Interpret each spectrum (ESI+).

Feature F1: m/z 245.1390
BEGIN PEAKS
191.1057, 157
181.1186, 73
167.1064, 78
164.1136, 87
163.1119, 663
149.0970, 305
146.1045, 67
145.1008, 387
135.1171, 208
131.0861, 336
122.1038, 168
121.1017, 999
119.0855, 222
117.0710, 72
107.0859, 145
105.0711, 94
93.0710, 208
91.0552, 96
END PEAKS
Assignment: C12H21O5+; most likely C12H20O5 as [M+H]+. No structure assigned. Retention 3.5 min.
Peak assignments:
- 191.1057 = C12H15O2+ loss of 3 H2O
- 167.1064 = C10H15O2+ loss of C2H6O3
- 163.1119 = C11H15O+ loss of CH6O4
- 149.0970 = C10H13O+ loss of C2H8O4
- 145.1008 = C11H13+ loss of CH8O5
- 135.1171 = C10H15+ loss of C2H6O5
- 131.0861 = C10H11+ loss of C2H10O5
- 121.1017 = C9H13+ loss of C3H8O5
- 119.0855 = C9H11+ loss of C3H10O5
- 117.0710 = C9H9+ loss of C3H12O5
- 107.0859 = C8H11+ loss of C4H10O5
- 105.0711 = C8H9+ loss of C4H12O5
- 93.0710 = C7H9+ loss of C5H12O5
- 91.0552 = C7H7+ loss of C5H14O5

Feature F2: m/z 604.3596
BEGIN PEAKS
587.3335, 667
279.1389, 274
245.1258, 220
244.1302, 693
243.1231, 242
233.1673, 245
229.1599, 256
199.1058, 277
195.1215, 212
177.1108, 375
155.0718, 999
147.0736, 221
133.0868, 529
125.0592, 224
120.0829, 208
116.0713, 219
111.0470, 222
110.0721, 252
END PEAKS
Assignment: Ion formula probably C26H54NO14+. A better scan would help confirm this. Retention 3.9 min.
Peak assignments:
- 587.3335 = C26H51O14+ loss of NH3
- 279.1389 = C19H19O2+
- 243.1231 = C12H19O5+
- 229.1599 = C16H21O+
- 195.1215 = C8H19O5+
- 155.0718 = C8H11O3+
- 133.0868 = C6H13O3+
- 125.0592 = C7H9O2+

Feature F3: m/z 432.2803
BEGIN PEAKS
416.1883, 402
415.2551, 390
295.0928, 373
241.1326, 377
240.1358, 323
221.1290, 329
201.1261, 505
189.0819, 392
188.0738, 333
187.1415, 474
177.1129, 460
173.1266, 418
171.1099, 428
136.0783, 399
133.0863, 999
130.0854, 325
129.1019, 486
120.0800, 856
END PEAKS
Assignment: Ion formula probably C18H42NO10+. A better scan would help confirm this. Some main peaks are unassigned, so the spectrum may be mixed. Retention 3.4 min.

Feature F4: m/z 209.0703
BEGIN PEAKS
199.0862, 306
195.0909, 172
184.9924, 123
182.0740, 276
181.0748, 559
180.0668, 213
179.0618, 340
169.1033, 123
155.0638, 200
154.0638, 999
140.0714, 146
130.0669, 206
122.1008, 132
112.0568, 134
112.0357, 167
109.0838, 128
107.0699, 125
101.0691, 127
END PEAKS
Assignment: Composition C13H9N2O+; not identified further. A better scan would help confirm this. Some main peaks are unassigned, so the spectrum may be mixed. Retention 3.3 min.

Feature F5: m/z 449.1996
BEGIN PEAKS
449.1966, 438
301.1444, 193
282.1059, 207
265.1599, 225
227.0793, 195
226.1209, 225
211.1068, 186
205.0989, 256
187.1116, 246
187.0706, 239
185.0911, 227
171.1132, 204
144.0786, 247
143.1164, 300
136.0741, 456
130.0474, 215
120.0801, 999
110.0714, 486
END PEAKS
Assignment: Formula: undetermined. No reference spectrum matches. Retention 3.3 min.

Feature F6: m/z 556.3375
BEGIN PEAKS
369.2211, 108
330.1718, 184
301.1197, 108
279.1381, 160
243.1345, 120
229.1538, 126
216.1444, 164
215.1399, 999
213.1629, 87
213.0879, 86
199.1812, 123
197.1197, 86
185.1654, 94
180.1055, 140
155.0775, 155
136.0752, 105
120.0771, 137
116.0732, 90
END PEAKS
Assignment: Formula: undetermined. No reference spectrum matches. Retention 3.8 min.

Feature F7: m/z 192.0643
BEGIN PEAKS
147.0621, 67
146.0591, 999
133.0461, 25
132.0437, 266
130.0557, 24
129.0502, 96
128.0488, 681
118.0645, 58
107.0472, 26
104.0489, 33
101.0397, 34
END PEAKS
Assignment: [M+H]+ of C10H9NO3, probably (2-oxo-2,3-dihydro-1H-indol-3-yl)acetic acid, O=C(O)CC1C(O)=Nc2ccccc21. Class: Indoles and derivatives. Retention 3.1 min.
Ranked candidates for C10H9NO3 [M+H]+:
- (2-oxo-2,3-dihydro-1H-indol-3-yl)acetic acid, O=C(O)CC1C(O)=Nc2ccccc21 0.88
- something else 0.12
Peak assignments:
- 146.0591 = C9H8NO+ loss of CH2O2
- 132.0437 = C8H6NO+ from *C1C(O)=Nc2ccccc21
- 128.0488 = C9H6N+ loss of CH2O2 + H2O
- 118.0645 = C8H8N+ loss of C2H2O3

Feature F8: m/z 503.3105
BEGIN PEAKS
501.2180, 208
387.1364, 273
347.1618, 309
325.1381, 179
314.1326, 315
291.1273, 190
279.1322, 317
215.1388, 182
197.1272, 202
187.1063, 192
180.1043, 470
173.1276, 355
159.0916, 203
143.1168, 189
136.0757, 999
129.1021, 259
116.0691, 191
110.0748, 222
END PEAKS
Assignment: Formula: undetermined. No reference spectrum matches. Retention 3.8 min.

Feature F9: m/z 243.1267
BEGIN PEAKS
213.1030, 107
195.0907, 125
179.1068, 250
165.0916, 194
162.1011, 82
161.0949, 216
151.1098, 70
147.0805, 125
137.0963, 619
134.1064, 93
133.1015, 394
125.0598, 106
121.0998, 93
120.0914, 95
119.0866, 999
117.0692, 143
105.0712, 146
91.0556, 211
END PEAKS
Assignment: Low-mass fragments fit 133.1015 C10H13+, 119.0866 C9H11+, 105.0712 C8H9+. Ranked ion formulas (unconfirmed): C13H15N4O+ 0.13. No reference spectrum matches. Retention 3.6 min.

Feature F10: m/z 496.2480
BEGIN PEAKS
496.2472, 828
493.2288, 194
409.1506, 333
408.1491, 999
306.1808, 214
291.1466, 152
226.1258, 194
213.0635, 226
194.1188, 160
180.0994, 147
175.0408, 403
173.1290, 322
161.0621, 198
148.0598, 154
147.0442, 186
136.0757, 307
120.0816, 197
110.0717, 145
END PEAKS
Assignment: C27H34N3O6+; most likely C27H33N3O6 as [M+H]+. No structure assigned. A better scan would help confirm this. Retention 3.8 min.
Ranked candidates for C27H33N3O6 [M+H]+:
- COc1ccc2cc1Oc1cc(cc(OC)c1O)C=CC(=O)NCCCCNCCCNC(=O)C=C2 0.05
- COc1cc2cc(OC)c1C=CC(=O)NCCCCNCCCNC(=O)C=Cc1ccc(O)c(c1)O2 0.03
- COc1cc2ccc1Oc1cc(cc(OC)c1O)C=CC(=O)NCCCCNCCCNC(=O)C=C2 (in silico) 0.03
- something else 0.89
Peak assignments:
- 496.2472 = C27H34N3O6+ precursor
- 408.1491 = C23H22NO6+ loss of C4H12N2
- 306.1808 = C16H24N3O3+ loss of C11H10O3
- 194.1188 = C11H16NO2+
- 180.0994 = C5H14N3O4+
- 175.0408 = C10H7O3+
- 173.1290 = C8H17N2O2+
- 148.0598 = C5H10NO4+
- 147.0442 = C9H7O2+
- 136.0757 = C8H10NO+
- 120.0816 = C8H10N+
- 110.0717 = C5H8N3+

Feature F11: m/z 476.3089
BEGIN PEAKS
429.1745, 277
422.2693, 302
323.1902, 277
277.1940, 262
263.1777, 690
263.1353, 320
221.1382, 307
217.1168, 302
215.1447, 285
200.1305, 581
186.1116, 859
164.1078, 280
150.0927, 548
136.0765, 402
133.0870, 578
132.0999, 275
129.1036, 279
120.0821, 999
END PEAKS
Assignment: Ion formula probably C20H46NO11+. A better scan would help confirm this. Retention 3.6 min.

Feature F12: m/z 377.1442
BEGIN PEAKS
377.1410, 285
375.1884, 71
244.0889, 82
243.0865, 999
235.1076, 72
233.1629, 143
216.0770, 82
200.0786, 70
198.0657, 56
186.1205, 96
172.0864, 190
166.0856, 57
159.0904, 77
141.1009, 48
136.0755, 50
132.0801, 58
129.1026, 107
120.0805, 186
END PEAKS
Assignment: [M+H]+ of C17H20N4O6; best candidate, uncertain: Riboflavin, Cc1cc2nc3c(=O)[nH]c(=O)nc-3n(CC(O)C(O)C(O)CO)c2cc1C. A better scan would help confirm this. Retention 3.2 min.
Ranked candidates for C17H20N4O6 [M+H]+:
- Riboflavin, Cc1cc2nc3c(=O)[nH]c(=O)nc-3n(CC(O)C(O)C(O)CO)c2cc1C 0.55
- Cc1cc2nc3[nH]c(=O)n(CC(O)C(O)C(O)CO)c(=O)c3nc2cc1C 0.05
- Cc1cc2nc(-c3nnco3)c(=O)n(CC(O)C(O)C(O)CO)c2cc1C 0.04
- Cc1cc2nc3c(=O)[nH]c(=O)[nH]c3nc2cc1CCC(O)C(O)C(O)CO 0.04
- something else 0.32
Peak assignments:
- 235.1076 = C12H15N2O3+ loss of C5H6N2O3
- 216.0770 = C11H10N3O2+ loss of C6H11NO4
- 198.0657 = C11H8N3O+ loss of C6H13NO5
- 172.0864 = C10H10N3+
- 136.0755 = C8H10NO+
- 132.0801 = C9H10N+
- 129.1026 = C6H13N2O+
- 120.0805 = C8H10N+

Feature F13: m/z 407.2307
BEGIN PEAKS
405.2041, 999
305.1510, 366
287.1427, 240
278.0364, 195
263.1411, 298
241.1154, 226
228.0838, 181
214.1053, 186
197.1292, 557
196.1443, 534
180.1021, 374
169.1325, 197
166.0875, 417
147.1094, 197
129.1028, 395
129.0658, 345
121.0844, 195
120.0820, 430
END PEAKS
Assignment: Ion formula probably C20H31N4O5+. A better scan would help confirm this. Retention 3.7 min.
Ranked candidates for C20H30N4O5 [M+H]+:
- CC(NC(=O)C(C)NC(=O)C(N)C(C)C)C(=O)NC(Cc1ccccc1)C(=O)O 0.08
- CC(N)C(=O)NC(C(=O)NC(C)C(=O)NC(Cc1ccccc1)C(=O)O)C(C)C 0.05
- something else 0.87
Peak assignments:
- 305.1510 = C16H21N2O4+ loss of C4H10N2O
- 263.1411 = C14H19N2O3+ loss of C6H12N2O2
- 197.1292 = C10H17N2O2+
- 196.1443 = C10H18N3O+
- 180.1021 = C10H14NO2+
- 169.1325 = C9H17N2O+
- 166.0875 = C9H12NO2+
- 129.1028 = C6H13N2O+
- 129.0658 = C5H9N2O2+
- 120.0820 = C8H10N+

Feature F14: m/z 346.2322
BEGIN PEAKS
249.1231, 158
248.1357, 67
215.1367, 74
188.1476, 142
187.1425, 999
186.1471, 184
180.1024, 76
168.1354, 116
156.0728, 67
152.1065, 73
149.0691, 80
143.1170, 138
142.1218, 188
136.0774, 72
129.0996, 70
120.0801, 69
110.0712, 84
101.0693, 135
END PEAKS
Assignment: Ion formula probably C16H32N3O5+. A better scan would help confirm this. Retention 3.3 min.

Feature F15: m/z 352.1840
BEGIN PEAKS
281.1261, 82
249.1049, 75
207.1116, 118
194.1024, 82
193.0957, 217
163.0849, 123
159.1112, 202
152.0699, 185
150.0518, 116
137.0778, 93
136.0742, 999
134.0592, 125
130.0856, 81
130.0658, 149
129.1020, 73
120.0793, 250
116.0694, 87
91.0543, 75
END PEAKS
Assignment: Low-mass fragments fit 130.0658 C9H8N+, 116.0694 C5H10NO2+. Formula: undetermined. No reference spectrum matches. Retention 3.1 min.

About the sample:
The study covers: Homo sapiens, Rattus norvegicus
Mass spectrometer: maXis
Preparation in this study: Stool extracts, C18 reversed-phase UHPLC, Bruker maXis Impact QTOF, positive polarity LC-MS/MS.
Material: stool
Method: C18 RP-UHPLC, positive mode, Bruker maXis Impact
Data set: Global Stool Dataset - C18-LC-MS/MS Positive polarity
